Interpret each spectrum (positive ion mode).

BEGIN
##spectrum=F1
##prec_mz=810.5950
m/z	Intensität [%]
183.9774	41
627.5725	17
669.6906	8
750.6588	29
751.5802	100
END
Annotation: Probably PC 38:4, C46H84NO8P, as [M+H]+. (p = 0.72). RT 57.7 min.
Fragment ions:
- 751.5802 C44H82NO6P+•
- 627.5725 C45H73N+•

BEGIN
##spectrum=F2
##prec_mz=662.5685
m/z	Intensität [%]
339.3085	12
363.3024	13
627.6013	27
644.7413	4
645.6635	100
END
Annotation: Ion formula C41H76NO5+; adduct and structure open. A better scan would help confirm this. Much of the strong signal is not assigned to this ion. RT 57.8 min.

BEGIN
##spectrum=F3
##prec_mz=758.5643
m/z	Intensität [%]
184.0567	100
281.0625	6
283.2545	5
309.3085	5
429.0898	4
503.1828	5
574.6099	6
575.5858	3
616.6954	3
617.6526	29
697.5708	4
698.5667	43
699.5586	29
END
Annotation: Best ion formula, uncertain: C42H81NO8P+. A better scan would help confirm this. RT 57.8 min.

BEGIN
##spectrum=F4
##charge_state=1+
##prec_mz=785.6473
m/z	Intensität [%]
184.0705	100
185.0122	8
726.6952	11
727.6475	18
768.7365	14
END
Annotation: Best ion formula, uncertain: C45H90N2O6P+. RT 58.0 min.

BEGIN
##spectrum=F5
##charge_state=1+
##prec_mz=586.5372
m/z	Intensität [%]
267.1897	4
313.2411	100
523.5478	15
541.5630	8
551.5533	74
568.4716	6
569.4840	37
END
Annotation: Best ion formula, uncertain: C35H72NO5+. A better scan would help confirm this. RT 58.2 min.

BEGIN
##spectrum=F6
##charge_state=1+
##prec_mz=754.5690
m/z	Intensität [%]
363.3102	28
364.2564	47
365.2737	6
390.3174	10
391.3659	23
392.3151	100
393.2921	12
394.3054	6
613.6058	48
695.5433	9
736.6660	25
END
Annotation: Ion formula C43H81NO7P+; adduct and structure open. A better scan would help confirm this. RT 58.2 min.

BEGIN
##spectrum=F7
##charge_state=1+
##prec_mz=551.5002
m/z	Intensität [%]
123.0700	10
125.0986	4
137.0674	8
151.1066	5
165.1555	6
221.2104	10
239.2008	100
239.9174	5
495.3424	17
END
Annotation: Ion formula C35H67O4+; adduct and structure open. Likely class: Glycerolipids. A better scan would help confirm this. (p = 0.98). RT 58.2 min.
Fragment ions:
- 239.2008 C15H27O2+

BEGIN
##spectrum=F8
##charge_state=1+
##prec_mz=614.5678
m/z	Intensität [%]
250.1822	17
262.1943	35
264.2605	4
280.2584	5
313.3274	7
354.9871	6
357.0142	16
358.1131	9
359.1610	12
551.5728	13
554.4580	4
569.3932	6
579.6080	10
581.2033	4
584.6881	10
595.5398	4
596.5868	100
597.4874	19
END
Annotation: Best ion formula, uncertain: C37H76NO5+. A better scan would help confirm this. Much of the strong signal is not assigned to this ion. RT 58.3 min.

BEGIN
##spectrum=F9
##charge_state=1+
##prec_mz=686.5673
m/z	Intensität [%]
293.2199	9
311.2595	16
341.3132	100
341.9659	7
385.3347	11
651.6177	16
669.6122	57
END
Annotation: Ion formula C43H76NO5+; adduct and structure open. A better scan would help confirm this. Much of the strong signal is not assigned to this ion. RT 58.3 min.

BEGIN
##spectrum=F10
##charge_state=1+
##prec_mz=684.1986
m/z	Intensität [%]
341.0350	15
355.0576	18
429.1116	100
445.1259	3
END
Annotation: Likely siloxane background ion. A better scan would help confirm this. (p = 0.93). RT 58.4 min.

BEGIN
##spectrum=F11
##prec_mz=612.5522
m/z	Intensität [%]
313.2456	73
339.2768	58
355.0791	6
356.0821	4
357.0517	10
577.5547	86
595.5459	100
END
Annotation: Best ion formula, uncertain: C37H74NO5+. A better scan would help confirm this. Much of the strong signal is not assigned to this ion. RT 58.4 min.

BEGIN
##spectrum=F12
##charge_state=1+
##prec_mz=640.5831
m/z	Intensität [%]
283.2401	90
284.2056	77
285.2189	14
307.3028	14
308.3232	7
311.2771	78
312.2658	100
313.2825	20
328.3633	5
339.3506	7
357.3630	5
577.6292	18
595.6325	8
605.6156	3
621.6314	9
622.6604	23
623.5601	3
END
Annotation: Best ion formula, uncertain: C39H78NO5+. RT 58.5 min.

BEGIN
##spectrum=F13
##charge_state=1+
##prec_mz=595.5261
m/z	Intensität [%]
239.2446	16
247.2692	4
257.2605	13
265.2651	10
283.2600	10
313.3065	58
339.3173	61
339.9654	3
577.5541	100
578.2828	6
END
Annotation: Ion formula C37H71O5+; adduct and structure open. A better scan would help confirm this. Much of the strong signal is not assigned to this ion. RT 58.6 min.

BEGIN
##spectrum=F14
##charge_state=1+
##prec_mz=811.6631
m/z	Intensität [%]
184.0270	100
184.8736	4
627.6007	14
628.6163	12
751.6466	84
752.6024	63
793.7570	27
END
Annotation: Probably SM 42:3;O2, C47H91N2O6P, as [M+H]+. This ion alone may not settle the call. (p = 0.82). RT 58.7 min.
Fragment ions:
- 752.6024 C45H85O6P+•
- 751.6466 C45H88N2O4P+

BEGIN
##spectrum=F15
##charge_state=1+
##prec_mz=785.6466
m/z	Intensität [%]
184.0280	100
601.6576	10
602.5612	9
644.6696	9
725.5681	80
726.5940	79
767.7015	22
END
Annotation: A weak lead: SM 40:2;O2, C45H89N2O6P, [M+H]+. A better scan would help confirm this. (p = 0.64). RT 58.7 min.
Fragment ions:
- 725.5681 C42H80NO6P+•
- 644.6696 C44H86NO+
- 184.0280 C8H9O3P+•

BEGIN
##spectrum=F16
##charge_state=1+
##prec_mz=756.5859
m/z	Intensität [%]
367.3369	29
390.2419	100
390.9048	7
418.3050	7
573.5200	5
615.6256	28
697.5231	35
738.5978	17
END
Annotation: Best ion formula, uncertain: C43H83NO7P+. RT 58.8 min.

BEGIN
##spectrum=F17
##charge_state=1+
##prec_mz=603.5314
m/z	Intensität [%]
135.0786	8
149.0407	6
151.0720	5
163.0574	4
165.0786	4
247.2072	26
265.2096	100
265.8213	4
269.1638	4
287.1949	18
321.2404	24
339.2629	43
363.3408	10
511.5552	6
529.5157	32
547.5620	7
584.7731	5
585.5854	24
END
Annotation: Best ion formula, uncertain: C39H71O4+. Much of the strong signal is not assigned to this ion. RT 58.8 min.

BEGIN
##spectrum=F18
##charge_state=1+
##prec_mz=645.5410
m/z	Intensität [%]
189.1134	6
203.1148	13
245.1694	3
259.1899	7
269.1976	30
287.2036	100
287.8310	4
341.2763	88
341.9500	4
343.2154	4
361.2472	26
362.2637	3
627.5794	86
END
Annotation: Ion formula C41H73O5+; adduct and structure open. A better scan would help confirm this. Much of the strong signal is not assigned to this ion. RT 58.8 min.

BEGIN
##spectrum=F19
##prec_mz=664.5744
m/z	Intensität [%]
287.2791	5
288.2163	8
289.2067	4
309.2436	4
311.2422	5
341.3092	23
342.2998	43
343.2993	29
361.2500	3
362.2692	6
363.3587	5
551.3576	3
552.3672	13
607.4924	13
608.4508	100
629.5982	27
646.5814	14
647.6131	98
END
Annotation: Best ion formula, uncertain: C41H76NO5+. What was isolated is the M+2 isotope of that ion. RT 58.9 min.

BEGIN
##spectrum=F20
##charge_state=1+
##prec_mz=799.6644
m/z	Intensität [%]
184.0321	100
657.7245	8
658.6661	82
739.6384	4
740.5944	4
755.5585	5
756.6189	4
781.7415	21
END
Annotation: Ion formula C46H92N2O6P+; adduct and structure open. A better scan would help confirm this. RT 58.9 min.

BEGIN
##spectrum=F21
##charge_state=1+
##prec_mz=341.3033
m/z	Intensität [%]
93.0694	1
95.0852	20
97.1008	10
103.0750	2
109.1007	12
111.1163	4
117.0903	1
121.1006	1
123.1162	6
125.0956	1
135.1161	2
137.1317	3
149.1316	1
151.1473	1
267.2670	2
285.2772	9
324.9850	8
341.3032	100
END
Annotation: Probably MG 18:0, C21H42O4, as [M+H-H2O]+. (p = 0.82). RT 59.0 min.
Fragment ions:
- 341.3032 precursor
- 285.2772 C18H37O2+
- 267.2670 C18H35O+
- 151.1473 C11H19+
- 149.1316 C11H17+
- 137.1317 C10H17+
- 135.1161 C10H15+
- 125.0956 C8H13O+
- 123.1162 C9H15+
- 121.1006 C9H13+
- 117.0903 C6H13O2+
- 111.1163 C8H15+
- 109.1007 C8H13+
- 103.0750 C5H11O2+
- 97.1008 C7H13+
- 95.0852 C7H11+
- 93.0694 C7H9+

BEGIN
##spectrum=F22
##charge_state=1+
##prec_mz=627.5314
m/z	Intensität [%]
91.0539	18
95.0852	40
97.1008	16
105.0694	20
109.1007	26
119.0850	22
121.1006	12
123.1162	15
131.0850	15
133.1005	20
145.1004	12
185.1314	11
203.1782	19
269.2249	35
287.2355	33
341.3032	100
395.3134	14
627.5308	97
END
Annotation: Best ion formula, uncertain: C41H71O4+. RT 59.0 min.
Fragment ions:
- 627.5308 precursor
- 395.3134 C24H43O4+
- 341.3032 C21H41O3+
- 287.2355 C20H31O+
- 269.2249 C20H29+
- 203.1782 C15H23+
- 185.1314 C14H17+
- 145.1004 C11H13+
- 133.1005 C10H13+
- 131.0850 C10H11+
- 123.1162 C9H15+
- 121.1006 C9H13+
- 119.0850 C9H11+
- 109.1007 C8H13+
- 105.0694 C8H9+
- 97.1008 C7H13+
- 95.0852 C7H11+
- 91.0539 C7H7+

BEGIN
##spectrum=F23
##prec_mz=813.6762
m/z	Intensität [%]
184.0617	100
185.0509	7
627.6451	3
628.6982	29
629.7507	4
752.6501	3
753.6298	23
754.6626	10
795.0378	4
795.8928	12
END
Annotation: Best ion formula, uncertain: C47H94N2O6P+. A better scan would help confirm this. (p = 0.62). RT 59.1 min.
Fragment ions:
- 184.0617 C11H8N2O+•

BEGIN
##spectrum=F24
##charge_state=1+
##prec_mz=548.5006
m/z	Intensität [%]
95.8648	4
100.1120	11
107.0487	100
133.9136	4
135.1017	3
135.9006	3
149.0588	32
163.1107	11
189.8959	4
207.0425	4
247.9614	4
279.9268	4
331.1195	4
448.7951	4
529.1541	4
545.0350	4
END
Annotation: [M+NH4]+ of C35H62O3; a weak lead is Irganox 1076, CCCCCCCCCCCCCCCCCCOC(=O)CCc1cc(C(C)(C)C)c(O)c(C(C)(C)C)c1 or something close to it. (p = 0.61). RT 59.1 min.
Chance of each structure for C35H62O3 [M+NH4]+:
- Irganox 1076, CCCCCCCCCCCCCCCCCCOC(=O)CCc1cc(C(C)(C)C)c(O)c(C(C)(C)C)c1 (20%)
- docosyl 3-(3-tert-butyl-4-hydroxyphenyl)propanoate, CCCCCCCCCCCCCCCCCCCCCCOC(=O)CCc1ccc(O)c(C(C)(C)C)c1 (3%)
- something else (77%)
Fragment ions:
- 163.1107 C11H15O+
- 149.0588 C9H9O2+
- 107.0487 C7H7O+

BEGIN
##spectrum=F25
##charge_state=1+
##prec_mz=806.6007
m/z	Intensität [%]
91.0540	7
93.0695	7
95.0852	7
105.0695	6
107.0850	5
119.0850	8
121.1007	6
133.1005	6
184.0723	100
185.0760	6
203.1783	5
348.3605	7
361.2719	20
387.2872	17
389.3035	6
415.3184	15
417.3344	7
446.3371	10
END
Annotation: Best ion formula, uncertain: C47H85NO7P+. (p = 0.69). RT 59.2 min.
Fragment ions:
- 446.3371 C24H49NO4P+
- 417.3344 C27H45O3+
- 415.3184 C27H43O3+
- 389.3035 C25H41O3+
- 387.2872 C25H39O3+
- 361.2719 C23H37O3+
- 348.3605 C24H46N+
- 203.1783 C15H23+
- 184.0723 C5H15NO4P+
- 133.1005 C10H13+
- 121.1007 C9H13+
- 119.0850 C9H11+
- 107.0850 C8H11+
- 105.0695 C8H9+
- 95.0852 C7H11+
- 93.0695 C7H9+
- 91.0540 C7H7+

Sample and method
Sample origin: Mus musculus
MS platform: LTQ Orbitrap Velos Pro
Study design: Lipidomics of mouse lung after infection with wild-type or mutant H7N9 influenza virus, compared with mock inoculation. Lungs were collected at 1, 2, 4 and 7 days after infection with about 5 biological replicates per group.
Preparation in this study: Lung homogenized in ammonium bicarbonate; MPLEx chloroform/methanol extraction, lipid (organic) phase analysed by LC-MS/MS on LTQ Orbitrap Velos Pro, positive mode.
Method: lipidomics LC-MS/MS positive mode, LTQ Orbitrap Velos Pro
Time: 2 days
Material: lung
Study: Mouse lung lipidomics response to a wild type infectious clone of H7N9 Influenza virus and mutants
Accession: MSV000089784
